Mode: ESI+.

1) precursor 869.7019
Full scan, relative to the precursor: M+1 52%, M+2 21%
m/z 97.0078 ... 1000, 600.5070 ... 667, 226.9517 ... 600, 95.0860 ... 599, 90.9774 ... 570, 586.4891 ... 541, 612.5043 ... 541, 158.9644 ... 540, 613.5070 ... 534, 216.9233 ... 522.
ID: Composition C53H98KO6+; not identified further. Another ion of the same compound would help confirm this. RT 21.2 min. Collision energy 27.5.

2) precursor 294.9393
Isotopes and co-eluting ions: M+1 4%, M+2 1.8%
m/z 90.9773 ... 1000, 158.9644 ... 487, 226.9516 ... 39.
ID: Likely inorganic or metal-containing ion. Confidence 0.80. RT 21.2 min. Collision energy 27.5.

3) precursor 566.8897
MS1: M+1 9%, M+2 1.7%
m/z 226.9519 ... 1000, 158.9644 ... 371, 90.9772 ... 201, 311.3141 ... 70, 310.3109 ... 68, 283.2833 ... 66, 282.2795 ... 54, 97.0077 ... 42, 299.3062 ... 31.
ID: Reads as salt cluster ion (C8O8F12Na5+). Confidence 0.82. RT 21.2 min. Collision energy 27.5.

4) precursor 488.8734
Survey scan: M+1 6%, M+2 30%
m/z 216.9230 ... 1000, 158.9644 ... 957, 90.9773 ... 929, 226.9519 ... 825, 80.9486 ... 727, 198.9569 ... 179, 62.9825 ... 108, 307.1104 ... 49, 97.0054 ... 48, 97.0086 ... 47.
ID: Likely inorganic or metal-containing ion. Confidence 0.80. RT 21.2 min. Collision energy 27.5.

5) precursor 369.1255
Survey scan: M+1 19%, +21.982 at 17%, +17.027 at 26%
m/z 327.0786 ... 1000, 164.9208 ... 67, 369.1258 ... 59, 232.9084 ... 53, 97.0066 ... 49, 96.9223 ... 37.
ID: Precursor loses C3H6 to 327.0786. Tentatively 2-Isopropylphenyl diphenyl phosphate, CC(C)c1ccccc1OP(=O)(Oc1ccccc1)Oc1ccccc1 (C21H21O4P, [M+H]+). Likely class: Organic phosphoric acids and derivatives. Confidence 0.56. RT 21.2 min. Collision energy 27.5.
Structure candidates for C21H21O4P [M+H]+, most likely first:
- 2-Isopropylphenyl diphenyl phosphate, CC(C)c1ccccc1OP(=O)(Oc1ccccc1)Oc1ccccc1 56%
- diphenyl (4-propan-2-ylphenyl) phosphate, CC(C)c1ccc(OP(=O)(Oc2ccccc2)Oc2ccccc2)cc1 16%
- something else 28%

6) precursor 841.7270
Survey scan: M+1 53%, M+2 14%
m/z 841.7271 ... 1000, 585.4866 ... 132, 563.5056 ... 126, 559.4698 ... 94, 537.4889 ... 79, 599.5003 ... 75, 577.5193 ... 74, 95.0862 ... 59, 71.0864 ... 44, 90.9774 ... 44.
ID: Fragment formulas: 585.4866 C36H66NaO4+, 563.5056 C36H67O4+. Ion C52H98NaO6+, likely [M+Na]+ of C52H98O6; structure open. Likely class: Glycerolipids. Confidence 0.90. RT 21.2 min. Collision energy 27.5.

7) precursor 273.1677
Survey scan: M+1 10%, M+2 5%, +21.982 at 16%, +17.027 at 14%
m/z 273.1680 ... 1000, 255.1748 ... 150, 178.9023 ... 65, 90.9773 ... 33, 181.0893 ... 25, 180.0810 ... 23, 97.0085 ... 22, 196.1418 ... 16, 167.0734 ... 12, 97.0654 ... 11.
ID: Composition C12H26NaO5+; not identified further. Another ion of the same compound would help confirm this. RT 21.3 min. Collision energy 27.5.

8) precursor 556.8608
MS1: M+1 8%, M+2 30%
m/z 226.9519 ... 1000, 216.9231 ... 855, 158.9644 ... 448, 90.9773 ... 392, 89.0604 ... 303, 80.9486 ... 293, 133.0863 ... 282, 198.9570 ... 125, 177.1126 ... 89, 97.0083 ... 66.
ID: Likely inorganic or metal-containing ion. Confidence 0.80. RT 21.3 min. Collision energy 27.5.

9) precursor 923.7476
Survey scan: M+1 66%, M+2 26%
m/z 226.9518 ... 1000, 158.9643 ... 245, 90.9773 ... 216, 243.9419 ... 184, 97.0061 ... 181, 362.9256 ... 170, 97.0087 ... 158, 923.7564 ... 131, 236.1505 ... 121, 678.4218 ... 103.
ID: Composition C57H104KO6+; not identified further. Another ion of the same compound would help confirm this. Some main peaks are unassigned, so the spectrum may be mixed. RT 21.3 min. Collision energy 27.5.

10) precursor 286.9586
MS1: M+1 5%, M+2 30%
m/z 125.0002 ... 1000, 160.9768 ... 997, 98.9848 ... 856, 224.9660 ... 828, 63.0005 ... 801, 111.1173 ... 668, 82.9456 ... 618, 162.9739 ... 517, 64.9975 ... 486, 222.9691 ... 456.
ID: Best structure, with high confidence: Tris(2-chloroethyl) phosphate, O=P(OCCCl)(OCCCl)OCCCl (C6H12Cl3O4P, [M+H]+). What was isolated is the M+2 isotope of that ion. Confidence 0.92. RT 21.3 min. Collision energy 27.5.

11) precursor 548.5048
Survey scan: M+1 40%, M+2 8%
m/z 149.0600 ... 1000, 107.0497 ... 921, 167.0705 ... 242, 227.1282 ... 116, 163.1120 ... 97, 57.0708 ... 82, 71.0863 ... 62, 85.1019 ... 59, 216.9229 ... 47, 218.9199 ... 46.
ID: Main product ions: 167.0705 C9H11O3+, 163.1120 C11H15O+, 149.0600 C9H9O2+, 107.0497 C7H7O+, 71.0863 C5H11+, 57.0708 C4H9+. [M+NH4]+ of C35H62O3; probably Irganox 1076, CCCCCCCCCCCCCCCCCCOC(=O)CCc1cc(C(C)(C)C)c(O)c(C(C)(C)C)c1 or a near isomer. Confidence 0.83. RT 21.4 min. Collision energy 27.5.
Structure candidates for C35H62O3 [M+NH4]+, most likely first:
- Irganox 1076, CCCCCCCCCCCCCCCCCCOC(=O)CCc1cc(C(C)(C)C)c(O)c(C(C)(C)C)c1 83%
- something else 17%

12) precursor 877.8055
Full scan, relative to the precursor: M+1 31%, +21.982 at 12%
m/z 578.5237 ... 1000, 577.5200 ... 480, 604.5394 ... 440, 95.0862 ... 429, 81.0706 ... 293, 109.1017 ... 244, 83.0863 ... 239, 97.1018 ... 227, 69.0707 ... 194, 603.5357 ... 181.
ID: Composition C55H106NO6+; not identified further. What was isolated is the M+1 isotope of that ion. Confidence 0.93. RT 21.4 min. Collision energy 27.5.

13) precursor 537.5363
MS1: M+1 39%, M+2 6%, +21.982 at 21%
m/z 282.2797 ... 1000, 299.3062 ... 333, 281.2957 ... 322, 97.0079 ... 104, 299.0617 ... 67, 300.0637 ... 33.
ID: Best ion formula, uncertain: C34H69N2O2+. The call may need more than this one scan. Confidence 0.83. RT 21.4 min. Collision energy 27.5.
Structure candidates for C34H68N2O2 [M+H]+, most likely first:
- N-[2-(hexadecanoylamino)ethyl]hexadecanamide, CCCCCCCCCCCCCCCC(=O)NCCNC(=O)CCCCCCCCCCCCCCC 48%
- something else 52%

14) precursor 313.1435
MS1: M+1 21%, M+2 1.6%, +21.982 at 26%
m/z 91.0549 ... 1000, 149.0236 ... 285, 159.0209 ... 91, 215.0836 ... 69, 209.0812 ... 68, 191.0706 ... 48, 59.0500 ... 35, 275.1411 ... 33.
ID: [M+H]+ of C19H20O4; probably Benzyl butyl phthalate, CCCCOC(=O)c1ccccc1C(=O)OCc1ccccc1 or a near isomer. Confidence 0.83. RT 21.5 min. Collision energy 27.5.
Structure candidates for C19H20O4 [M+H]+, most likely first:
- Benzyl butyl phthalate, CCCCOC(=O)c1ccccc1C(=O)OCc1ccccc1 83%
- something else 17%

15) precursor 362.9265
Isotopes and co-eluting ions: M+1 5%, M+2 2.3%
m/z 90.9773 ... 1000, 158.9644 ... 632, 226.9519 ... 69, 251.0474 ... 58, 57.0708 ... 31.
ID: Reads as salt cluster ion (C5H5O10Na6+). Confidence 0.94. RT 21.5 min. Collision energy 27.5.

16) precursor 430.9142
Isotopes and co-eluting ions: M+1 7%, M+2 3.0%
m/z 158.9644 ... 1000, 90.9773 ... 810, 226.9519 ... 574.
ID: Reads as salt cluster ion (C6H6O12Na7+). Confidence 0.84. RT 21.5 min. Collision energy 27.5.

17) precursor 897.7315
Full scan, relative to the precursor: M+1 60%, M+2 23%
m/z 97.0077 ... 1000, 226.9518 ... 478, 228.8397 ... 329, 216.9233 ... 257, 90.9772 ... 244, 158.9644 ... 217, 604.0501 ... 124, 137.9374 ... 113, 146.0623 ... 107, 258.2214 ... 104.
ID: Composition C55H102KO6+; not identified further. Another ion of the same compound would help confirm this. Some main peaks are unassigned, so the spectrum may be mixed. RT 21.5 min. Collision energy 27.5.

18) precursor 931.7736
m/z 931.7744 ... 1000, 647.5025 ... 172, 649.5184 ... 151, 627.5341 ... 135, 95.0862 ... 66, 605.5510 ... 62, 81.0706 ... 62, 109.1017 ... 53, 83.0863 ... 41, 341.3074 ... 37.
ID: Best ion formula, uncertain: C59H104NaO6+. The spectrum may be mixed. RT 21.5 min. Collision energy 27.5.

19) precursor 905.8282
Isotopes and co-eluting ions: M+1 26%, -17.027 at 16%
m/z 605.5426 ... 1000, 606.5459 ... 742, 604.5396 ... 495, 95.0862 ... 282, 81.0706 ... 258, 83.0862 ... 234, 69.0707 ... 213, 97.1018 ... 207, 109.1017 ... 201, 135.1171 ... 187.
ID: Best ion formula, uncertain: C56H109N2O6+. Another ion of the same compound would help confirm this. Confidence 0.89. RT 21.5 min. Collision energy 27.5.

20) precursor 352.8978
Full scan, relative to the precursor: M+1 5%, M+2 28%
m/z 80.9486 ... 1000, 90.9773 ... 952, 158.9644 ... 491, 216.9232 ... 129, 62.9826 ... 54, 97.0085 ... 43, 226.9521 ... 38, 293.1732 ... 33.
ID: Likely inorganic or metal-containing ion. Confidence 0.80. RT 21.5 min. Collision energy 27.5.

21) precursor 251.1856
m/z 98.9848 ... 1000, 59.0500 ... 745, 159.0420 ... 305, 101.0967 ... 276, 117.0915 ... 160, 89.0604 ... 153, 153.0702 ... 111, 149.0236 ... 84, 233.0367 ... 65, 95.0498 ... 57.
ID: Assigned ions: 117.0915 C6H13O2+, 101.0967 C6H13O+, 89.0604 C4H9O2+, 59.0500 C3H7O+. Ion C12H27O5+, likely [M+H]+ of C12H26O5; structure open. The spectrum may be mixed. RT 21.5 min. Collision energy 27.5.

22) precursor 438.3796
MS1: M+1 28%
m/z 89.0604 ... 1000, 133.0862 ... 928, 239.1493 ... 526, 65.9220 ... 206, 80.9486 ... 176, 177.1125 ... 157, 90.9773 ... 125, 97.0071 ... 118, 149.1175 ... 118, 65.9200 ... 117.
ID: Fragment formulas: 239.1493 C10H23O6+, 149.1175 C7H17O3+. Ion C23H52NO6+, likely [M+NH4]+ of C23H48O6; structure open. Confidence 0.85. RT 21.5 min. Collision energy 27.5.
Structure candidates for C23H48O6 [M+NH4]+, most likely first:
- 2-[2-[2-[2-(2-tridecoxyethoxy)ethoxy]ethoxy]ethoxy]ethanol, CCCCCCCCCCCCCOCCOCCOCCOCCOCCO 20%
- CCCCCCCCCCCC(C)OCCOCCOCCOCCOCCO (in silico) 8%
- something else 72%

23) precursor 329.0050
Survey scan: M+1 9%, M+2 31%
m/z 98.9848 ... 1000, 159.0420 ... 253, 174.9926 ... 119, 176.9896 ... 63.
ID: Best ion formula, uncertain: C9H19Cl3O4P+. What was isolated is the M+2 isotope of that ion. RT 21.5 min. Collision energy 27.5.

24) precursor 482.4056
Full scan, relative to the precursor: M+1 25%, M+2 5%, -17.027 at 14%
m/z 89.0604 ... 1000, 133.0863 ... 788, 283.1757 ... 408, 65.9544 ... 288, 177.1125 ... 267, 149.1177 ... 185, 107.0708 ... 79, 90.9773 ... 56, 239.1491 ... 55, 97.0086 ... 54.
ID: Ion C25H56NO7+, likely [M+NH4]+ of C25H52O7; structure open. Likely class: Organooxygen compounds. Confidence 0.89. RT 21.6 min. Collision energy 27.5.
Structure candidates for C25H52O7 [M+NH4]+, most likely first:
- CCCCCCCCCCCCCOCCOCCOCCOCCOCCOCCO 27%
- CCCCCCCCCCCC(C)OCCOCCOCCOCCOCCOCCO (in silico) 8%
- something else 65%

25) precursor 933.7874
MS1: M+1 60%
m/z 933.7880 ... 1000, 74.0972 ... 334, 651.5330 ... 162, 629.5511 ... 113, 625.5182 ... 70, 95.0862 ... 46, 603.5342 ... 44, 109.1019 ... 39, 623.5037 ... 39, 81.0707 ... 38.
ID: Composition C59H106NaO6+; not identified further. This scan alone may not settle the call. Confidence 0.92. RT 21.6 min. Collision energy 27.5.

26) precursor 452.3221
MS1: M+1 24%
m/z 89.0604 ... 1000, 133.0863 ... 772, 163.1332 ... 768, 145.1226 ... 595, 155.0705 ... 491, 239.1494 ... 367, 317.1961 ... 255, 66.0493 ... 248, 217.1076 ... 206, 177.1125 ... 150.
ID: Main product ions: 239.1494 C10H23O6+, 163.1332 C8H19O3+, 155.0705 C8H11O3+, 145.1226 C8H17O2+, 133.0863 C6H13O3+, 89.0604 C4H9O2+. Likely Bis[2-(2-butoxyethoxy)ethyl] hexandioate, CCCCOCCOCCOC(=O)CCCCC(=O)OCCOCCOCCCC (C22H42O8, [M+NH4]+). Confidence 0.71. RT 21.6 min. Collision energy 27.5.
Structure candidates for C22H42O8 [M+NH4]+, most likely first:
- Bis[2-(2-butoxyethoxy)ethyl] hexandioate, CCCCOCCOCCOC(=O)CCCCC(=O)OCCOCCOCCCC 71%
- something else 29%

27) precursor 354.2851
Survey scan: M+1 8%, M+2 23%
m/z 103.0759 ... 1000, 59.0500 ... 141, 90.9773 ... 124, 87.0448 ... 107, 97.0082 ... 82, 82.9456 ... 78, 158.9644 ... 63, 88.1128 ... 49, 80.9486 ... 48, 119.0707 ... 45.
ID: Tentatively CCCCOCCOCCOCOCCOCCOCCCC (C17H36O6, [M+NH4]+). Confidence 0.61. RT 21.6 min. Collision energy 27.5.
Structure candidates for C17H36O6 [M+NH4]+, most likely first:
- CCCCOCCOCCOCOCCOCCOCCCC 61%
- something else 39%

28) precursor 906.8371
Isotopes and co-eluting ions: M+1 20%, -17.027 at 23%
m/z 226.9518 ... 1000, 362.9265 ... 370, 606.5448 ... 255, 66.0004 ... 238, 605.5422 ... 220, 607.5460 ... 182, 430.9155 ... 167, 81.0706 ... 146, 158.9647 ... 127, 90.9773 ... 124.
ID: Best ion formula, uncertain: C57H110NO6+. What was isolated is the M+2 isotope of that ion. RT 21.6 min. Collision energy 27.5.

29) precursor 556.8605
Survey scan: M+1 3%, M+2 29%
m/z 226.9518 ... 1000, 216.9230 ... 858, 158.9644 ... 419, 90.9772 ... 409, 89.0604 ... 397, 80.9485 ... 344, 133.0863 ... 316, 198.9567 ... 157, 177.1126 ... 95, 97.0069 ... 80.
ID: Likely inorganic or metal-containing ion. Confidence 0.80. RT 21.7 min. Collision energy 27.5.

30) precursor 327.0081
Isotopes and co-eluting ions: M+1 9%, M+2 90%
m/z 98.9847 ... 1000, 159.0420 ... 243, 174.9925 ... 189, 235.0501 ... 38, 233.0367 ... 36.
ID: Best ion formula, uncertain: C9H19Cl3O4P+. RT 21.7 min. Collision energy 27.5.

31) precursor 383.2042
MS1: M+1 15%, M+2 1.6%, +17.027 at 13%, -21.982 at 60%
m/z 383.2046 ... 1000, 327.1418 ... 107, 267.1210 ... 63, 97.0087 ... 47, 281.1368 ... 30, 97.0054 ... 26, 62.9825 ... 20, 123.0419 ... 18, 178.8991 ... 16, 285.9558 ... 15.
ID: Precursor loses C4H8 to 327.1418. Likely Tributyl citrate, CCCCOC(=O)CC(O)(CC(=O)OCCCC)C(=O)OCCCC (C18H32O7, [M+Na]+). Likely class: Carboxylic acids and derivatives. This scan alone may not settle the call. Confidence 0.81. RT 21.7 min. Collision energy 27.5.
Structure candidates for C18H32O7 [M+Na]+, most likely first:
- Tributyl citrate, CCCCOC(=O)CC(O)(CC(=O)OCCCC)C(=O)OCCCC 81%
- tris(2-methylpropyl) 2-hydroxypropane-1,2,3-tricarboxylate, CC(C)COC(=O)CC(O)(CC(=O)OCC(C)C)C(=O)OCC(C)C 4%
- something else 15%

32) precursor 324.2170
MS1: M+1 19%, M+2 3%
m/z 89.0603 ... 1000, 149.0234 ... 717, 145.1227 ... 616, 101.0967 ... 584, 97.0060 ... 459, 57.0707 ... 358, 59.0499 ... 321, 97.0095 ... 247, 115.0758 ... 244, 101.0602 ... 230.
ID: Main product ions: 149.0234 C8H5O3+, 145.1227 C8H17O2+, 101.0967 C6H13O+, 57.0707 C4H9+. [M+NH4]+ of C18H26O4; a weak lead is Dipentyl phthalate, CCCCCOC(=O)c1ccccc1C(=O)OCCCCC or something close to it. Confidence 0.57. RT 21.7 min. Collision energy 27.5.

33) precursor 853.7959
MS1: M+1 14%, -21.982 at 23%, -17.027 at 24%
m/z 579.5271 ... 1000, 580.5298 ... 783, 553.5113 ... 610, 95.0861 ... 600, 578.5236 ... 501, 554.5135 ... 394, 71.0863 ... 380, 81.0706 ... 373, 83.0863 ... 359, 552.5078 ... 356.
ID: Small ions: 95.0861 C7H11+, 83.0863 C6H11+, 81.0706 C6H9+. No formula scored well. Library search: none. RT 21.8 min. Collision energy 27.5.

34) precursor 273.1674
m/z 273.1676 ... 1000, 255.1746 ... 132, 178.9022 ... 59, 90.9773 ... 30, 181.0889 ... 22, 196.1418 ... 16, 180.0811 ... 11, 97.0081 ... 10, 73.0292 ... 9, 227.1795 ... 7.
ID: Composition C12H26NaO5+; not identified further. Another ion of the same compound would help confirm this. The spectrum may be mixed. RT 21.8 min. Collision energy 27.5.

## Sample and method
Species: Homo sapiens
MS platform: Thermo Q Exactive Orbitrap
Material: Adipocyte spheroids
Strain: TERT-hWA
Treatment: adipogenic differentiation cocktail
Extract: hexane phase
Time: day 6
Method: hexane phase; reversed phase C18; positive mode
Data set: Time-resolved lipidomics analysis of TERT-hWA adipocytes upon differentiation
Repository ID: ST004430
